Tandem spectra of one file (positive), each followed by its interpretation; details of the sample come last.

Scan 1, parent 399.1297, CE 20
{"ions": [[81.928, 4.16], [95.049, 89.50, "C6H7O+"], [109.065, 5.37, "C7H9O+"], [129.055, 6.67, "C6H9O3+"], [199.073, 9.63], [223.097, 100.00, "C12H15O4+"], [223.131, 7.14], [255.196, 4.17], [299.163, 9.55], [331.006, 4.13]]}
Annotation: Best ion formula, uncertain: C18H23O10+. Another ion of the same compound would help confirm this. (p = 0.76).

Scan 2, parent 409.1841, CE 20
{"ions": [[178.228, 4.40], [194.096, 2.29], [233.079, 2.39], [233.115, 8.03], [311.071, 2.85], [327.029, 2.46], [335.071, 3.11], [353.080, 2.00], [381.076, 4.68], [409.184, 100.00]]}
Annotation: Ion formula C16H34KO9+; adduct and structure open. Another ion of the same compound would help confirm this.

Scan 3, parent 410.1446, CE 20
{"ions": [[234.113, 100.00, "C13H16NO3+"]]}
Annotation: Ion C19H24NO9+, likely [M+H]+ of C19H23NO9; structure open. (p = 0.77).
Possible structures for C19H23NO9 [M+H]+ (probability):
- O=C1CCCC(C(C(=O)OC2OC(C(=O)O)C(O)C(O)C2O)c2ccccc2)N1 (0.11)
- none of these (0.89)

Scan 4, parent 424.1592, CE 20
{"ions": [[195.138, 5.67, "C12H19O2+"], [213.149, 4.28, "C12H21O3+"], [231.102, 100.00, "C14H15O3+"], [248.129, 4.14, "C14H18NO3+"], [255.102, 6.71, "C16H15O3+"]]}
Annotation: Tentatively O=C(O)C1OC(Oc2cc(O)cc(CCc3cccc(O)c3)c2)C(O)C(O)C1O or a related isomer (C20H22O9, [M+NH4]+). (p = 0.52).
Possible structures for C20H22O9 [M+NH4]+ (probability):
- O=C(O)C1OC(Oc2cccc(CCc3cc(O)cc(O)c3)c2)C(O)C(O)C1O (0.28)
- O=C(O)C1OC(Oc2cc(O)cc(CCc3cccc(O)c3)c2)C(O)C(O)C1O (0.19)
- O=C(O)C1OC(Oc2cc(O)cc(CCc3ccccc3O)c2)C(O)C(O)C1O (0.11)
- dihydroresveratrol-3-O-glucuronide, O=C(O)C1OC(Oc2cc(O)cc(CCc3ccc(O)cc3)c2)C(O)C(O)C1O (0.07)
- none of these (0.35)

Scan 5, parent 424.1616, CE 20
{"ions": [[178.225, 3.77], [195.139, 5.96, "C12H19O2+"], [213.149, 3.36], [231.102, 100.00, "C14H15O3+"], [255.102, 11.33, "C16H15O3+"], [327.122, 3.21], [338.993, 4.29], [371.114, 3.29]]}
Annotation: Tentatively O=C(O)C1OC(Oc2cc(O)cc(CCc3cccc(O)c3)c2)C(O)C(O)C1O or a related isomer (C20H22O9, [M+NH4]+). (p = 0.52).
Possible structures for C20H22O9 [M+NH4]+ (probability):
- O=C(O)C1OC(Oc2cccc(CCc3cc(O)cc(O)c3)c2)C(O)C(O)C1O (0.28)
- O=C(O)C1OC(Oc2cc(O)cc(CCc3cccc(O)c3)c2)C(O)C(O)C1O (0.19)
- O=C(O)C1OC(Oc2cc(O)cc(CCc3ccccc3O)c2)C(O)C(O)C1O (0.11)
- dihydroresveratrol-3-O-glucuronide, O=C(O)C1OC(Oc2cc(O)cc(CCc3ccc(O)cc3)c2)C(O)C(O)C1O (0.07)
- none of these (0.35)

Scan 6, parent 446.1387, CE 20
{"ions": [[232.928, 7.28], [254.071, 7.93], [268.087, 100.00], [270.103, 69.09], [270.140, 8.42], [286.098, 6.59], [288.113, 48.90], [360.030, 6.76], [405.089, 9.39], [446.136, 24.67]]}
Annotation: Candidate ion formulas, none certain: C21H24N3O6S+ 0.82. Top candidate: [M+H]+ of C21H23N3O6S. If C21H24N3O6S+: fragment formulas: 360.030 C15H10N3O6S+, 288.113 C18H14N3O+, 286.098 C18H12N3O+, 270.103 C18H12N3+, 268.087 C18H10N3+. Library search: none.

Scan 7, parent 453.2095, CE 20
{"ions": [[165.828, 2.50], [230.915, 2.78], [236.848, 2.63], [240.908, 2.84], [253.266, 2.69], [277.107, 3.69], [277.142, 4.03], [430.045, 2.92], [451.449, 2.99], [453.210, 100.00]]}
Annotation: Best ion formula, uncertain: C18H38KO10+. Another ion of the same compound would help confirm this.

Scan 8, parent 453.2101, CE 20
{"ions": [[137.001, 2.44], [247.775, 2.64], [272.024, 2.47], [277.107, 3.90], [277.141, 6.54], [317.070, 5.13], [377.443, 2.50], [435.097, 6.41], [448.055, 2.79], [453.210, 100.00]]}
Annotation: Best ion formula, uncertain: C18H38KO10+. Another ion of the same compound would help confirm this.

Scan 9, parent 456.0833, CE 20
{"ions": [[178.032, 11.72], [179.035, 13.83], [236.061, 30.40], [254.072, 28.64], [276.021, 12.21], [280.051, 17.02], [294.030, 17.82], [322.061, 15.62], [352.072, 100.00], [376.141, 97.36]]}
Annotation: Mass differences fit C6H10O5 to 294.030, C6H8O6 to 280.051, C6H12O6 to 276.021. Formula: undetermined. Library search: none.

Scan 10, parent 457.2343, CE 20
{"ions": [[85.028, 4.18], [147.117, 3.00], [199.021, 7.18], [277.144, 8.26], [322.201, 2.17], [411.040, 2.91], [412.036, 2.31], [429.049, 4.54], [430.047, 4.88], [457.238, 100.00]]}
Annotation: Fragments with one fitting formula: 147.117 C11H15+, 85.028 C4H5O2+. Formula: undetermined. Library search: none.

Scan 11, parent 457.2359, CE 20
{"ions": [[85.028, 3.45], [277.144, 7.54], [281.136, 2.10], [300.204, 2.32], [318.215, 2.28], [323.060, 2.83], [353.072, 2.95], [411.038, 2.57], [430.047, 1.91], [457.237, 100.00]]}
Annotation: Fragments with one fitting formula: 85.028 C4H5O2+. Formula: undetermined. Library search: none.

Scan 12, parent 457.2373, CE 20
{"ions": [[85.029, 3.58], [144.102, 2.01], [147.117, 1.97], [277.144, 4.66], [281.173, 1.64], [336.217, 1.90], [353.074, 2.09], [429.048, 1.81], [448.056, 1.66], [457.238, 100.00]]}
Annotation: Fragments with one fitting formula: 147.117 C11H15+, 144.102 C7H14NO2+, 85.029 C4H5O2+. Formula: undetermined. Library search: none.

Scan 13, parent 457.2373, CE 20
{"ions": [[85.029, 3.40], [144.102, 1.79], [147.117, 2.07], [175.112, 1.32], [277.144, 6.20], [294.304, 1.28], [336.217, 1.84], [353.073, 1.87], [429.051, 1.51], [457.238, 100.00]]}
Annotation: Fragments with one fitting formula: 147.117 C11H15+, 144.102 C7H14NO2+, 85.029 C4H5O2+. Candidate ion formulas, none certain: C22H37N2O6S+ 0.20. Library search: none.

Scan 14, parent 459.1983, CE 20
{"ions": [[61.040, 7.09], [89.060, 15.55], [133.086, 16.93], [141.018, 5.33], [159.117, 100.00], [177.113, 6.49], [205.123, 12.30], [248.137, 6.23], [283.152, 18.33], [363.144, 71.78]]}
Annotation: Fragments with one fitting formula: 159.117 C12H15+, 141.018 C6H5O4+, 133.086 C6H13O3+, 89.060 C4H9O2+. Formula: undetermined. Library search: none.

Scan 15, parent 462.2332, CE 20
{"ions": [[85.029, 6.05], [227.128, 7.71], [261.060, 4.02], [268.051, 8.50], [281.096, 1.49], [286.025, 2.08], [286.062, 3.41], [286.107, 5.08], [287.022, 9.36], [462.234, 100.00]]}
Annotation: Best ion formula, uncertain: C21H36NO10+. This scan alone may not settle the call.

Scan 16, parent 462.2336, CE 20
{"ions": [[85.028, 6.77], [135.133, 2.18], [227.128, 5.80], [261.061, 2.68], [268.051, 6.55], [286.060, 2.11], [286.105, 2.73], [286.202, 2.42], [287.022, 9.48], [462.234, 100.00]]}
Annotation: Best ion formula, uncertain: C21H36NO10+. This scan alone may not settle the call.

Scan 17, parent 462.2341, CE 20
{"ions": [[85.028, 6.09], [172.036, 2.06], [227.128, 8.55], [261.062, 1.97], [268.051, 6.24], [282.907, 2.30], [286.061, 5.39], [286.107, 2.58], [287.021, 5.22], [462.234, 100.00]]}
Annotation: Best ion formula, uncertain: C21H36NO10+. This scan alone may not settle the call.

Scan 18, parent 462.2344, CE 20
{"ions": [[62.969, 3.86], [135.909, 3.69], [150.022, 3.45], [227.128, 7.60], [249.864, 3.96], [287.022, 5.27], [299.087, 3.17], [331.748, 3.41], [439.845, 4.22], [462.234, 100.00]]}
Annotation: Best ion formula, uncertain: C21H36NO10+. This scan alone may not settle the call.

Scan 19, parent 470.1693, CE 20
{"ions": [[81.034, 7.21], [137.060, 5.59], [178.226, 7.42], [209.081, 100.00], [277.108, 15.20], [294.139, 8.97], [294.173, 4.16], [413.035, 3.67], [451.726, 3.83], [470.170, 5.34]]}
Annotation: Fragments with one fitting formula: 81.034 C5H5O+. Candidate ion formulas, none certain: C21H29ClN3O7+ 0.12. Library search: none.

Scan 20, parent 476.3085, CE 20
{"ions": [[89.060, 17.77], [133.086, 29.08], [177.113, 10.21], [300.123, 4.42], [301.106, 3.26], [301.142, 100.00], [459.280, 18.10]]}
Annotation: Best ion formula, uncertain: C20H46NO11+. Much of the strong signal is not assigned to this ion.

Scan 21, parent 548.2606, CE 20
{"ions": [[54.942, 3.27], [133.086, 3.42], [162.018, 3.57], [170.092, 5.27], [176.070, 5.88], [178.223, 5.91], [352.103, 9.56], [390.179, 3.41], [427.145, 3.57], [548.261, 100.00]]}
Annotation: Fragments with one fitting formula: 170.092 C7H12N3O2+, 133.086 C6H13O3+. Formula: undetermined. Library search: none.

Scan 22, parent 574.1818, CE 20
{"ions": [[182.049, 7.81], [195.149, 5.52, "C11H19N2O+"], [264.866, 5.29], [266.107, 80.32], [324.083, 5.33], [379.940, 5.36], [398.149, 36.94], [442.139, 100.00], [537.007, 6.11], [574.182, 72.66, "precursor"]]}
Annotation: Ion C22H32N5O11S+, likely [M+H]+ of C22H31N5O11S; structure open. Likely class: Purine nucleosides. (p = 0.90).

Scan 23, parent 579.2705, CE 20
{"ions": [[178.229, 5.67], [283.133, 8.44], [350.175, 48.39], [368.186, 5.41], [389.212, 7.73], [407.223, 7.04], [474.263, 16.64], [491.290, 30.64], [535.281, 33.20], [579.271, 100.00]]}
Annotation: Mass differences fit CO2 to 535.281. Candidate ion formulas, none certain: C32H39N2O8+ 0.41. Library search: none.

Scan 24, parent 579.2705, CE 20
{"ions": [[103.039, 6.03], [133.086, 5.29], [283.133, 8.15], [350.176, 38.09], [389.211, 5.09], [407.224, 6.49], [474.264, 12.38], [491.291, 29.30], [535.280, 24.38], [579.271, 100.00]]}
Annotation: Mass differences fit CO2 to 535.280. Fragments with one fitting formula: 133.086 C6H13O3+, 103.039 C4H7O3+. Candidate ion formulas, none certain: C32H39N2O8+ 0.43. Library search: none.

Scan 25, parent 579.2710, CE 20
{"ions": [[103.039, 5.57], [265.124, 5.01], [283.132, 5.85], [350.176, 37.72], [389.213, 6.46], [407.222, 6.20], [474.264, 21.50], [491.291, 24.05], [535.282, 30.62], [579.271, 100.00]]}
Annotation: Mass differences fit CO2 to 535.282. Fragments with one fitting formula: 103.039 C4H7O3+. Formula: undetermined. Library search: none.

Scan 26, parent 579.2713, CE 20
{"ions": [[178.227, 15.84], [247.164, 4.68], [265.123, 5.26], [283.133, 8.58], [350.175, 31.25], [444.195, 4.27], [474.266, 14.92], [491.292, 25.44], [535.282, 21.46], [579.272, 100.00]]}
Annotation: Mass differences fit CO2 to 535.282. Candidate ion formulas, none certain: C32H39N2O8+ 0.24. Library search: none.

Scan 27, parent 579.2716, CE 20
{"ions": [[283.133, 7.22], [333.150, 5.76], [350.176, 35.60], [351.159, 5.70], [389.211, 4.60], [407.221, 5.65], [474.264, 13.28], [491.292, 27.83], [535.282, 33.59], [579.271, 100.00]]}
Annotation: Mass differences fit CO2 to 535.282. Candidate ion formulas, none certain: C32H39N2O8+ 0.52. Top candidate: [M+H]+ of C32H38N2O8. If C32H39N2O8+: peaks explained: 535.282 C31H39N2O6+, 491.292 C30H39N2O4+, 474.264 C30H36NO4+, 407.221 C26H31O4+, 389.211 C26H29O3+, 351.159 C22H23O4+, 350.176 C22H24NO3+, 333.150 C22H21O3+, 283.133 C18H19O3+. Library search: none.

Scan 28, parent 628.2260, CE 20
{"ions": [[146.061, 7.03, "C9H8NO+"], [276.160, 100.00, "C16H22NO3+"], [279.161, 5.16], [298.053, 22.46], [303.174, 8.78, "C22H23O+"], [321.103, 4.99, "C9H21O12+"], [376.679, 5.63], [406.863, 5.32], [452.192, 35.94, "C22H30NO9+"], [540.392, 5.09]]}
Annotation: Best ion formula, uncertain: C28H38NO15+. (p = 0.54).

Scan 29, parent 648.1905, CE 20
{"ions": [[89.060, 3.55], [133.086, 5.36, "C6H13O3+"], [178.226, 5.32], [296.126, 100.00, "C16H19NNaO3+"], [472.158, 69.48, "C22H27NNaO9+"], [648.188, 10.31, "precursor"]]}
Annotation: Best ion formula, uncertain: C28H35NNaO15+. (p = 0.69).

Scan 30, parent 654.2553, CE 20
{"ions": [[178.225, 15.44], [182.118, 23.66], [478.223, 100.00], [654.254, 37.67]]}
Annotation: Mass differences fit C6H8O6 to 478.223. Candidate ion formulas, none certain: C34H40NO12+ 0.47; C35H44NO7S2+ 0.18. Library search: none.

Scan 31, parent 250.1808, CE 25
{"ions": [[58.065, 100.00, "C3H8N+"], [86.097, 6.86, "C5H12N+"], [98.984, 5.65], [198.933, 4.77], [208.956, 6.88], [226.929, 27.64], [226.968, 5.83], [227.927, 17.82], [229.892, 5.85], [250.179, 29.47, "precursor"]]}
Annotation: [M+H]+ of C15H23NO2; best candidate, uncertain: N,O-Desmethyltramadol, CN(C)CC1CCCCC1(O)c1cccc(O)c1. (p = 0.69).
Possible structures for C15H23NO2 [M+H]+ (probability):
- N,O-Desmethyltramadol, CN(C)CC1CCCCC1(O)c1cccc(O)c1 (0.69)
- none of these (0.31)

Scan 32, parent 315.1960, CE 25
{"ions": [[84.960, 6.66], [144.992, 6.67], [187.112, 100.00, "C13H15O+"], [199.112, 8.61, "C14H15O+"], [223.904, 8.20], [227.143, 7.18, "C16H19O+ (C4H8O2 lost)"], [251.899, 18.96], [269.190, 12.78, "C19H25O+ (CH2O2 lost)"], [269.910, 11.66], [315.196, 93.26, "precursor"]]}
Annotation: [M+H]+ of C20H26O3; probably CC(C)c1ccc2c(c1)C(=O)CC1C(C)(C(=O)O)CCCC21C or a near isomer. (p = 0.71).
Possible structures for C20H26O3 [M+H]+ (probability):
- CC(C)c1ccc2c(c1)C(=O)CC1C(C)(C(=O)O)CCCC21C (0.13)
- CC(C)c1ccc2c(c1)C(=O)CC1C(C)(OC=O)CCCC21C (0.04)
- C=CCOc1ccc2c(c1)C1(C)CCCC(C)(C(=O)O)C1CC2 (0.03)
- none of these (0.80)

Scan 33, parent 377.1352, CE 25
{"ions": [[123.056, 10.33, "C6H7N2O+"], [136.049, 6.17], [201.103, 100.00, "C12H13N2O+"]]}
Annotation: Best ion formula, uncertain: C18H21N2O7+. (p = 0.62).

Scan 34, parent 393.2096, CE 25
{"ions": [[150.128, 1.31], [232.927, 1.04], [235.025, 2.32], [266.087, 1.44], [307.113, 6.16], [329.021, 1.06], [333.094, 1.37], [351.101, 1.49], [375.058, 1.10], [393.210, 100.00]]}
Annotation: Best ion formula, uncertain: C16H34NaO9+. Another ion of the same compound would help confirm this.

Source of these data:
Source given for the study: Homo sapiens
Project: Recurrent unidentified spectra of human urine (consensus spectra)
